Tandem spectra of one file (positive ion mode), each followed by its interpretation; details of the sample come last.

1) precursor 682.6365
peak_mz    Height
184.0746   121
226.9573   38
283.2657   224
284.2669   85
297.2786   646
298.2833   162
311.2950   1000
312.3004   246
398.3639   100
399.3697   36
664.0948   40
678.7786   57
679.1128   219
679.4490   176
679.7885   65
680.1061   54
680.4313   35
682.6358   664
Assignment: Best ion formula, uncertain: C42H84NO5+. Retention 9.1 min.
Fragment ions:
- 682.6358 = precursor
- 398.3639 = C24H48NO3+
- 311.2950 = C20H39O2+
- 297.2786 = C19H37O2+
- 184.0746 = C9H12O4+•
Ranked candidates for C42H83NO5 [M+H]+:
- 0.30 CCCCCCCCCCCCCCCCCC(=O)OCCN(CCO)CCOC(=O)CCCCCCCCCCCCCCCCC
- 0.70 something else

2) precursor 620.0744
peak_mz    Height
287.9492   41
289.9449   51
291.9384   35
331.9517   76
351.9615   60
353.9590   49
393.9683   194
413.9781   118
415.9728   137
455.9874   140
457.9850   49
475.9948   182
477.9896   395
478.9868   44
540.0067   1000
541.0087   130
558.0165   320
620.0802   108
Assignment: Likely inorganic or metal-containing ion. Retention 9.3 min.

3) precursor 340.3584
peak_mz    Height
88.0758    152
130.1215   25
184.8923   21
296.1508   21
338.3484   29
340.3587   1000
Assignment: C22H46NO+; most likely C22H45NO as [M+H]+. No structure assigned. Retention 9.4 min.
Fragment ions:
- 340.3587 = precursor
- 88.0758 = C4H10NO+
Ranked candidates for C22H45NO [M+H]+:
- 0.04 Docosanamide, CCCCCCCCCCCCCCCCCCCCCC(N)=O
- 0.04 4-octadecylmorpholine, CCCCCCCCCCCCCCCCCCN1CCOCC1
- 0.03 N-octadecylbutanamide, CCCCCCCCCCCCCCCCCCNC(=O)CCC
- 0.89 something else

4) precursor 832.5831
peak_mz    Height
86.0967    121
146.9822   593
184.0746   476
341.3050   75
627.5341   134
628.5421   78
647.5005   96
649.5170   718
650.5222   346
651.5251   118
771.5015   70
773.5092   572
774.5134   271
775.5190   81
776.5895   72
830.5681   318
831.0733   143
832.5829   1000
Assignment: Best ion formula, uncertain: C46H84NNaO8P+. Likely class: Glycerophospholipids. Retention 9.4 min.
Fragment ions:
- 832.5829 = precursor
- 773.5092 = C43H75NaO8P+ (C3H9N lost)
- 628.5421 = C35H76NNaO4P+
- 627.5341 = C39H72NaO4+
- 341.3050 = C21H41O3+
- 146.9822 = C2H5NaO4P+
- 86.0967 = C5H12N+

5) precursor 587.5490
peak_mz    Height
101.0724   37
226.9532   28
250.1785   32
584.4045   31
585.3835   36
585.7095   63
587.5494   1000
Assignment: Likely inorganic or metal-containing ion. This scan alone may not settle the call. Retention 9.4 min.

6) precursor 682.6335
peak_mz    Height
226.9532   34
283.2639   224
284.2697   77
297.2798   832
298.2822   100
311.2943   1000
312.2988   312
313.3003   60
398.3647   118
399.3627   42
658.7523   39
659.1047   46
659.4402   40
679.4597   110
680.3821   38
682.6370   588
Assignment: Best ion formula, uncertain: C42H84NO5+. Retention 9.6 min.
Fragment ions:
- 682.6370 = precursor
- 398.3647 = C24H48NO3+
- 311.2943 = C20H39O2+
- 297.2798 = C19H37O2+
- 283.2639 = C18H35O2+
Ranked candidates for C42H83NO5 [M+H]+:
- 0.30 CCCCCCCCCCCCCCCCCC(=O)OCCN(CCO)CCOC(=O)CCCCCCCCCCCCCCCCC
- 0.70 something else

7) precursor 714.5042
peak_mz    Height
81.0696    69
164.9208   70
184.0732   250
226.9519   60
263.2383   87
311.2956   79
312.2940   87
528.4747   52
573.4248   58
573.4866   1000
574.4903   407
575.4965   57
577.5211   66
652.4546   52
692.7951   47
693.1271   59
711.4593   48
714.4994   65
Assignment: The ion is C39H73NO8P+. Retention 9.9 min.

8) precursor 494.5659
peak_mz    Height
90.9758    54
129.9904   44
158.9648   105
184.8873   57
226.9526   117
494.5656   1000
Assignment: Likely inorganic or metal-containing ion. Retention 10.2 min.

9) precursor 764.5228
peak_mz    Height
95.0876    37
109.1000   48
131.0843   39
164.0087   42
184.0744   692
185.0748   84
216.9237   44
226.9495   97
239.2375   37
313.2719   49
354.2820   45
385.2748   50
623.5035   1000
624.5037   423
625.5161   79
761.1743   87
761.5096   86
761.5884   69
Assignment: The ion is C43H75NO8P+. Likely class: Glycerophospholipids. Retention 10.2 min.
Fragment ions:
- 624.5037 = C40H66NO4+
- 385.2748 = C25H37O3+
- 354.2820 = C24H36NO+
- 184.0744 = C5H15NO4P+

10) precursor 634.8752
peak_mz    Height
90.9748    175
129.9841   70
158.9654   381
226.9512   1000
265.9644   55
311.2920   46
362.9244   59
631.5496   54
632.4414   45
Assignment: Likely inorganic or metal-containing ion. Retention 10.4 min.

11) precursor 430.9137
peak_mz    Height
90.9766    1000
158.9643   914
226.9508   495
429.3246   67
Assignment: Reads as salt cluster ion (C6H6O12Na7+). Retention 10.4 min.

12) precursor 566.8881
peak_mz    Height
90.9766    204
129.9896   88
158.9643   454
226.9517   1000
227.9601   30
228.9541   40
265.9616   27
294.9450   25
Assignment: Likely inorganic or metal-containing ion. Retention 10.6 min.

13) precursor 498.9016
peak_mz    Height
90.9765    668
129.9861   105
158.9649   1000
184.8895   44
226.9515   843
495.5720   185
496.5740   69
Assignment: Reads as salt cluster ion (C7H3O10F6Na6+). Retention 10.6 min.

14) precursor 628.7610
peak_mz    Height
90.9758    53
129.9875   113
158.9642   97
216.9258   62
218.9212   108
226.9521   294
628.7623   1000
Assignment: Likely inorganic or metal-containing ion. Retention 10.7 min.

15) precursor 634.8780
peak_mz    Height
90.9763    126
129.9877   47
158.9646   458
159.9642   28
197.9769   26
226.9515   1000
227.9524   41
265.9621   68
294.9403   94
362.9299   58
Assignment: Likely inorganic or metal-containing ion. Retention 10.8 min.

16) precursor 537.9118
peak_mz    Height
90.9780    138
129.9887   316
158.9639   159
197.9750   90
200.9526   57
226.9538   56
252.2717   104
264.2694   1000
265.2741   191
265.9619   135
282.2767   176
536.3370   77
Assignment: Likely inorganic or metal-containing ion. This scan alone may not settle the call. Retention 10.8 min.

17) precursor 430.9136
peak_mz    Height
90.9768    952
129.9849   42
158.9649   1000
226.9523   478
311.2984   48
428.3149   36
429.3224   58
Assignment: Reads as salt cluster ion (C6H6O12Na7+). Retention 10.9 min.

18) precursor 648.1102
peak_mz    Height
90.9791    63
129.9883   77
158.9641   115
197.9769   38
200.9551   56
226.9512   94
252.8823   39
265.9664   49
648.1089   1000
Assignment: Likely inorganic or metal-containing ion. Retention 10.9 min.

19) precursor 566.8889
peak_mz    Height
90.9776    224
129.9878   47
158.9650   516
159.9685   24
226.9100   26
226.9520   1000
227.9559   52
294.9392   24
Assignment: Likely inorganic or metal-containing ion. Retention 11.2 min.

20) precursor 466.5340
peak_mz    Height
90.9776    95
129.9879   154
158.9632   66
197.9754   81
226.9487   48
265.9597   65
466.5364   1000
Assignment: Likely inorganic or metal-containing ion. Retention 11.2 min.

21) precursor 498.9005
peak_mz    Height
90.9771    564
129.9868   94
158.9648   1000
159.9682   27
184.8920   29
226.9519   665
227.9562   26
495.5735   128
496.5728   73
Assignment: Reads as salt cluster ion (C7H3O10F6Na6+). Retention 11.2 min.

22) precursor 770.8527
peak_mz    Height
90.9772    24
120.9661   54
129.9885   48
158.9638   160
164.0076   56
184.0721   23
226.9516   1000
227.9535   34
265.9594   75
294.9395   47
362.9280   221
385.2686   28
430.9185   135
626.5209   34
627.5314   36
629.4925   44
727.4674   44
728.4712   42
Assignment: Reads as salt cluster ion (C11H7O18F6Na10+). This scan alone may not settle the call. Retention 11.2 min.

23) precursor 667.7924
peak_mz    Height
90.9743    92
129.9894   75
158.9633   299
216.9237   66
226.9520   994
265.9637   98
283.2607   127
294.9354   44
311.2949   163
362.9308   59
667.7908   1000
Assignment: Likely inorganic or metal-containing ion. Retention 11.2 min.

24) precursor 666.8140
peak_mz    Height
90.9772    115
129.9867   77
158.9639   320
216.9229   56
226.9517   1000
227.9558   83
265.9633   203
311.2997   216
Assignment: Likely inorganic or metal-containing ion. Retention 11.2 min.

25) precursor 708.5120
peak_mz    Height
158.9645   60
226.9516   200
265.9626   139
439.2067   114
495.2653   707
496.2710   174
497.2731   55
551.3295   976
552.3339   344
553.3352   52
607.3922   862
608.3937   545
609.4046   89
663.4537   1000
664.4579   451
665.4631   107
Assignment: Mass differences fit C2H7N to 663.4537. Formula candidates: C37H76NO7P2+ (71% of fragment height). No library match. Retention 11.3 min.

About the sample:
Organism: Mus musculus
Instrument: impact
Preparation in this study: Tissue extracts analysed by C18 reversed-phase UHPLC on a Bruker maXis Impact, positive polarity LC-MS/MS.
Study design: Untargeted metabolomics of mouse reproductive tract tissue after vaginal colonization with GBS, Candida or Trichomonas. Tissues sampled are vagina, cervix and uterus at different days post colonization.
Material: vagina
Method: C18 RP-UHPLC positive maXis Impact
